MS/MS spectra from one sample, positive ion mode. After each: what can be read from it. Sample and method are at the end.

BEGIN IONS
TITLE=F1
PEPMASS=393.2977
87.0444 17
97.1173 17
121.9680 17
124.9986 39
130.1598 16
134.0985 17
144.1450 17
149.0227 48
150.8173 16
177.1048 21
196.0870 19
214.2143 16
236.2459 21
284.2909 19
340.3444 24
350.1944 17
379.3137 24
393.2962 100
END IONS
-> By mass alone: 130.1598 C8H20N+, 87.0444 C4H7O2+. Formula: undetermined. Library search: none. tR 315 s.

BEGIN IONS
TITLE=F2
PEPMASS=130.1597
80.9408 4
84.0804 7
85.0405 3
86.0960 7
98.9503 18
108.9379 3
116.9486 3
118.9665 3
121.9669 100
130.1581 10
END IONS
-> The ion is C8H20N+. Some main peaks are unassigned, so the spectrum may be mixed. tR 318 s.

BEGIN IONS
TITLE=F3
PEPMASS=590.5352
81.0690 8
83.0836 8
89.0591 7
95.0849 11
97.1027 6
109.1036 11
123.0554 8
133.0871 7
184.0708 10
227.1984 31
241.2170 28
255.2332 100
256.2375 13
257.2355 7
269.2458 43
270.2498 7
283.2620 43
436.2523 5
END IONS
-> Ion formula probably C34H72NO6+. tR 327 s.
Peak formulas, by exact mass: 283.2620 = C18H35O2+; 269.2458 = C17H33O2+; 255.2332 = C16H31O2+; 241.2170 = C15H29O2+; 227.1984 = C14H27O2+; 97.1027 = C7H13+; 95.0849 = C7H11+; 81.0690 = C6H9+

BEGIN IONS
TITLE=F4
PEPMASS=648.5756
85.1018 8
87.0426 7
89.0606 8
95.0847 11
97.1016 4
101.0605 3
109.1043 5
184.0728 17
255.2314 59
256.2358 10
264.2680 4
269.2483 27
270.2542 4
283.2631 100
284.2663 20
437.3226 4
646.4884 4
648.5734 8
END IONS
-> By mass alone: 89.0606 C4H9O2+, 87.0426 C4H7O2+, 85.1018 C6H13+. Ranked ion formulas (unconfirmed): C37H78NO7+ (76% of fragment height). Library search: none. tR 329 s.

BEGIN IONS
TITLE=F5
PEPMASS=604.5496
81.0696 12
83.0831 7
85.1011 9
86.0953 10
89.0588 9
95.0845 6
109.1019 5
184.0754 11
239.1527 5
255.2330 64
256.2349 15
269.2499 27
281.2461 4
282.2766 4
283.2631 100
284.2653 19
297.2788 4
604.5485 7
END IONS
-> By mass alone: 109.1019 C8H13+, 89.0588 C4H9O2+, 86.0953 C5H12N+, 85.1011 C6H13+. Ranked ion formulas (unconfirmed): C35H74NO6+ (76% of fragment height). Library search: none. tR 332 s.

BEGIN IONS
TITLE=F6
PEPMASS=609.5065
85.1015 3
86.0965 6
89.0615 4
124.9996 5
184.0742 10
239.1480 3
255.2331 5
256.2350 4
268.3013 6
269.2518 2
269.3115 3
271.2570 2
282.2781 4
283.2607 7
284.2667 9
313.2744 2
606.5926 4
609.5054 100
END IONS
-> By mass alone: 86.0965 C5H12N+, 85.1015 C6H13+. Formula: undetermined. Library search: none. tR 333 s.

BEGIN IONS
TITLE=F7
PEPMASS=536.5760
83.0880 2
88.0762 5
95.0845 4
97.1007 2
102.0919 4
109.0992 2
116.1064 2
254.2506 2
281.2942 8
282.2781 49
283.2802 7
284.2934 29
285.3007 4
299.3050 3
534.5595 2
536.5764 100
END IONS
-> Ranked ion formulas (unconfirmed): C36H74NO+ (61% of fragment height). If right, neutral C36H73NO, [M+H]+. If C36H74NO+: main product ions: 284.2934 C18H38NO+, 282.2781 C18H36NO+, 116.1064 C6H14NO+, 102.0919 C5H12NO+, 95.0845 C7H11+, 88.0762 C4H10NO+. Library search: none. tR 334 s.

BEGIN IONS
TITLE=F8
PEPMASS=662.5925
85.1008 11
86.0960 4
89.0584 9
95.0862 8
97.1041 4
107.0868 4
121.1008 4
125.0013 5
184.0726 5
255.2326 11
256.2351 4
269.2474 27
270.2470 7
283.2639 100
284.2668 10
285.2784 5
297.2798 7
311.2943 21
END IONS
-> By mass alone: 95.0862 C7H11+, 89.0584 C4H9O2+, 85.1008 C6H13+. Formula: undetermined. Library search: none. tR 337 s.

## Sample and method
Organism: Mus musculus
MS platform: maXis
This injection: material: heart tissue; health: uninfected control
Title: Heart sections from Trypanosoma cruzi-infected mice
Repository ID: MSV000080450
